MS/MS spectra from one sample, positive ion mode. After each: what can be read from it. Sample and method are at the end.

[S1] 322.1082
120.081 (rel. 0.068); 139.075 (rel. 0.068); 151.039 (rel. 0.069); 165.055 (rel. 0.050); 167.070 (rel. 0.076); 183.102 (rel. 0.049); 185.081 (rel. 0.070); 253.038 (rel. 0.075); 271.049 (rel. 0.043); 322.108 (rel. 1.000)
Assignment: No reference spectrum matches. Formula: undetermined. By mass alone: 167.070 C9H11O3+, 120.081 C8H10N+. tR 2.8 min.

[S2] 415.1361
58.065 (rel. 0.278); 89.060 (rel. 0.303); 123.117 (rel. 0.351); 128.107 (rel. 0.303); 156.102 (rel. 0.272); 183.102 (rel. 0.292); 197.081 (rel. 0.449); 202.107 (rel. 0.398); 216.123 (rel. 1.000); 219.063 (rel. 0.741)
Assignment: The ion is C20H24NaO8+. This ion alone may not settle the call. tR 2.8 min.

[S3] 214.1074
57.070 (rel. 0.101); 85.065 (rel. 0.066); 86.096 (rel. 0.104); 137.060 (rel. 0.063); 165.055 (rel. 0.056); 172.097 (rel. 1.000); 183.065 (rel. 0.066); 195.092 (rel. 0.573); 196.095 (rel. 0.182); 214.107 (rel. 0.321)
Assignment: Ion C10H16NO4+, likely [M+H]+ of C10H15NO4; structure open. (p = 0.84). tR 2.9 min.
Assigned peaks: 57.070 = C4H9+ (C6H7NO4 lost) | 85.065 = C5H9O+ (C5H7NO3 lost) | 86.096 = C5H12N+ (C5H4O4 lost) | 137.060 = C8H9O2+ (C2H7NO2 lost) | 165.055 = C9H9O3+ (CH7NO lost) | 172.097 = C8H14NO3+ (C2H2O lost) | 183.065 = C9H11O4+ (CH5N lost) | 214.107 = C10H16NO4+ precursor

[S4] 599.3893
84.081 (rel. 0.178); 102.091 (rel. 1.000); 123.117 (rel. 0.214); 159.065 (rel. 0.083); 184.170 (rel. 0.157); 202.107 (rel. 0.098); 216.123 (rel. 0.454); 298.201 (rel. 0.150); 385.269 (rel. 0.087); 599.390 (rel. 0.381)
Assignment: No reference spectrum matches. Candidate ion formulas, none certain: C31H55N2O9+ 0.59. Assuming C31H55N2O9+: main product ions: 385.269 C20H37N2O5+, 298.201 C16H28NO4+, 216.123 C10H18NO4+, 202.107 C9H16NO4+, 184.170 C11H22NO+, 159.065 C7H11O4+, 123.117 C9H15+, 102.091 C5H12NO+, 84.081 C5H10N+. tR 2.9 min.

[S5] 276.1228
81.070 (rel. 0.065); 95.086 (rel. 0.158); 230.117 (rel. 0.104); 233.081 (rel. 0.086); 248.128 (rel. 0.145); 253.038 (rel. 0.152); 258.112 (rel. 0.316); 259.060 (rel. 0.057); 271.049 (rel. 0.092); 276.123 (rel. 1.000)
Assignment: Ion C15H18NO4+, likely [M+H]+ of C15H17NO4; structure open. (p = 0.82). tR 2.9 min.
Assigned peaks: 81.070 = C6H9+ (C9H9NO4 lost) | 95.086 = C7H11+ (C8H7NO4 lost) | 230.117 = C14H16NO2+ (CH2O2 lost) | 233.081 = C13H13O4+ (C2H5N lost) | 248.128 = C14H18NO3+ (CO lost) | 258.112 = C15H16NO3+ (H2O lost) | 276.123 = C15H18NO4+ precursor

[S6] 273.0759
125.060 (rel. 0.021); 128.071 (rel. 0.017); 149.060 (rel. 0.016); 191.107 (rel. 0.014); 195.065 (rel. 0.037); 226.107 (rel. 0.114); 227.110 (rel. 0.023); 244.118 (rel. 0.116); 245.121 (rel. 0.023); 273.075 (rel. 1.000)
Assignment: Tentative composition C15H13O5+. This scan alone may not settle the call. tR 2.9 min.

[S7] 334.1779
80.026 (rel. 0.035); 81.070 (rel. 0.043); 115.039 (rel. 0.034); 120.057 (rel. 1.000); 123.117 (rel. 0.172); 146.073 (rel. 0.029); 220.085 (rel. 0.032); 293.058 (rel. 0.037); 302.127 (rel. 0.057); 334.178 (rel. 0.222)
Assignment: Ion C16H29ClNO4+, likely [M+H]+ of C16H28ClNO4; structure open. (p = 0.75). tR 3.0 min.
Ranked candidates for C16H28ClNO4 [M+H]+: CC1(C)CC(OC(=O)CCCC(=O)O)CC(C)(C)N1CCCl (in silico), p=14% | none of these, p=86%
Assigned peaks: 81.070 = C6H9+ | 120.057 = C5H11ClN+ | 123.117 = C9H15+ | 334.178 = C16H29ClNO4+ precursor

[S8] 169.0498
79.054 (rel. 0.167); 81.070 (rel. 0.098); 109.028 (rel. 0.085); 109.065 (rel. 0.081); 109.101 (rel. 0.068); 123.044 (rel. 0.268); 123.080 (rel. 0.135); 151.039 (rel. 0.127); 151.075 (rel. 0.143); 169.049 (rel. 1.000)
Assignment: Ion C8H9O4+, likely [M+H]+ of C8H8O4; structure open. (p = 0.81). tR 3.0 min.
Ranked candidates for C8H8O4 [M+H]+: Norcantharidin, O=C1OC(=O)C2C3CCC(O3)C12, p=10% | 5,7,9-trioxatricyclo[6.3.0.02,6]undec-10-en-4-one, O=C1CC2C(O1)OC1OC=CC12, p=4% | none of these, p=86%
Assigned peaks: 79.054 = C6H7+ (C2H2O4 lost) | 81.070 = C6H9+ (C2O4 lost) | 109.028 = C6H5O2+ (C2H4O2 lost) | 123.044 = C7H7O2+ (CH2O2 lost) | 151.039 = C8H7O3+ (H2O lost) | 169.049 = C8H9O4+ precursor

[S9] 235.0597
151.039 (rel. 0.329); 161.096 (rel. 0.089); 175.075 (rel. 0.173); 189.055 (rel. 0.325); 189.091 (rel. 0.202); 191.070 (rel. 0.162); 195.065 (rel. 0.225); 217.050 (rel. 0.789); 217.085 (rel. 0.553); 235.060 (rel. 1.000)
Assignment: Ion C12H11O5+, likely [M+H]+ of C12H10O5; structure open. (p = 0.81). tR 3.0 min.
Ranked candidates for C12H10O5 [M+H]+: 6-(2,4-dihydroxy-6-methylphenyl)-4-hydroxypyran-2-one, Cc1cc(O)cc(O)c1-c1cc(O)cc(=O)o1, p=37% | 3-acetyl-4,7-dihydroxy-5-methylchromen-2-one, CC(=O)c1c(O)c2c(C)cc(O)cc2oc1=O, p=12% | 6-[(3,5-dihydroxyphenyl)methyl]-4-hydroxypyran-2-one, O=c1cc(O)cc(Cc2cc(O)cc(O)c2)o1, p=3% | none of these, p=48%
Assigned peaks: 151.039 = C8H7O3+ (C4H4O2 lost) | 189.055 = C11H9O3+ (CH2O2 lost) | 191.070 = C11H11O3+ (CO2 lost) | 217.050 = C12H9O4+ (H2O lost) | 235.060 = C12H11O5+ precursor

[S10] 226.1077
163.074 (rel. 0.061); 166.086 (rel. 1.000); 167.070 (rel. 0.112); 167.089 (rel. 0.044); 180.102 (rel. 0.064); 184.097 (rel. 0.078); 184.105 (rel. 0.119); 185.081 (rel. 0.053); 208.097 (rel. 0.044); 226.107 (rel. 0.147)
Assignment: Ion C11H16NO4+, likely [M+H]+ of C11H15NO4; structure open. (p = 0.85). tR 3.0 min.
Assigned peaks: 166.086 = C9H12NO2+ (C2H4O2 lost) | 167.070 = C9H11O3+ (C2H5NO lost) | 180.102 = C10H14NO2+ (CH2O2 lost) | 184.097 = C9H14NO3+ (C2H2O lost) | 185.081 = C9H13O4+ (C2H3N lost) | 208.097 = C11H14NO3+ (H2O lost) | 226.107 = C11H16NO4+ precursor

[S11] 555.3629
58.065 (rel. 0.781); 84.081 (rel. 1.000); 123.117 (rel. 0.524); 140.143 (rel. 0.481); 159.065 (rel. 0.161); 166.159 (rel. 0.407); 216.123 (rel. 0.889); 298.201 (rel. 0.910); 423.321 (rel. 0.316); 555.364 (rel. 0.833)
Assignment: Ion C29H51N2O8+, likely [M+H]+ of C29H50N2O8; structure open. (p = 0.90). tR 3.0 min.
Assigned peaks: 58.065 = C3H8N+ | 84.081 = C5H10N+ | 123.117 = C9H15+ | 140.143 = C9H18N+ | 159.065 = C7H11O4+ | 166.159 = C11H20N+ | 216.123 = C10H18NO4+ | 298.201 = C16H28NO4+ | 423.321 = C24H43N2O4+ (C5H8O4 lost) | 555.364 = C29H51N2O8+ precursor

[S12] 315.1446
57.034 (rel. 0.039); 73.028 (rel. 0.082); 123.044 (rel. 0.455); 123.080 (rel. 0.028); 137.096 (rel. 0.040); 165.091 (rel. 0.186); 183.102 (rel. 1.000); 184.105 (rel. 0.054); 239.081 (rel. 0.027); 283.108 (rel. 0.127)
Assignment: Tentative composition C15H23O7+. (p = 0.54). tR 3.0 min.
Ranked candidates for C15H22O7 [M+H]+: CC(CCc1ccc(O)cc1O)OC1OCC(O)C(O)C1O, p=11% | CC1=CC(=O)OC2CC(OC3OCC(O)C(O)C3O)CCC12, p=3% | none of these, p=86%
Assigned peaks: 73.028 = C3H5O2+ | 123.044 = C7H7O2+ (C8H16O5 lost) | 165.091 = C10H13O2+ (C5H10O5 lost) | 183.102 = C10H15O3+ (C5H8O4 lost)

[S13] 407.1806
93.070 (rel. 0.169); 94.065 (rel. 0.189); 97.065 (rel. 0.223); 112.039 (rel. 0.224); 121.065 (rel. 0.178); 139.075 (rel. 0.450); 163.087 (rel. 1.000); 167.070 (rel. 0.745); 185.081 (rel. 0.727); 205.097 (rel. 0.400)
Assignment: Tentative composition C20H27N2O7+. This ion alone may not settle the call. (p = 0.60). tR 3.0 min.
Assigned peaks: 93.070 = C7H9+ | 94.065 = C6H8N+ | 97.065 = C6H9O+ | 112.039 = C5H6NO2+ | 121.065 = C8H9O+ | 139.075 = C8H11O2+ | 163.087 = C9H11N2O+ | 167.070 = C9H11O3+ | 185.081 = C9H13O4+ | 205.097 = C11H13N2O2+

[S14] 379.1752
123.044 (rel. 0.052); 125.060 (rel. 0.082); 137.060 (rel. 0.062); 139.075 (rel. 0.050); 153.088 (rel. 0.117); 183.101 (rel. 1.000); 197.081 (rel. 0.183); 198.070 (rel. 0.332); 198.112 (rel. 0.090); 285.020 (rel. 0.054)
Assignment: Ion C20H27O7+, likely [M+H]+ of C20H26O7; structure open. (p = 0.70). tR 3.0 min.
Ranked candidates for C20H26O7 [M+H]+: CC(=O)CC1CCCC=CC(=O)OC(CC(C)=O)CCC(=O)C=CC(=O)O1 (in silico), p=15% | 4,7,9,9'-Tetrahydroxy-3,3'-dimethoxy-8-O-4'-neolignan, COc1cc(C(O)C(CO)Oc2ccc(CCCO)cc2OC)ccc1O, p=5% | none of these, p=80%
Assigned peaks: 123.044 = C7H7O2+ | 125.060 = C7H9O2+ | 137.060 = C8H9O2+ | 139.075 = C8H11O2+ | 183.101 = C10H15O3+ (C10H12O4 lost) | 197.081 = C10H13O4+ (C10H14O3 lost)

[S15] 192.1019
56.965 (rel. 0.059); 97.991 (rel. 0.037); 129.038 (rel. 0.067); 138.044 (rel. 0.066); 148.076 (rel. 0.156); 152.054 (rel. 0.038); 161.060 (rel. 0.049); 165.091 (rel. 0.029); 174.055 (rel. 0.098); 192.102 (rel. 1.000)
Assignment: Tentative composition C11H14NO2+. tR 3.0 min.

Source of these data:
Source: Alternaria
Instrument: Q Exactive
Time: 3 weeks
Method: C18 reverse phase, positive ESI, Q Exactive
Material: fungal culture extract
Extract: ethyl acetate
Project: Chemical and Genetic Fungal Diversity
Tags: LCMS, ALTERNARIA
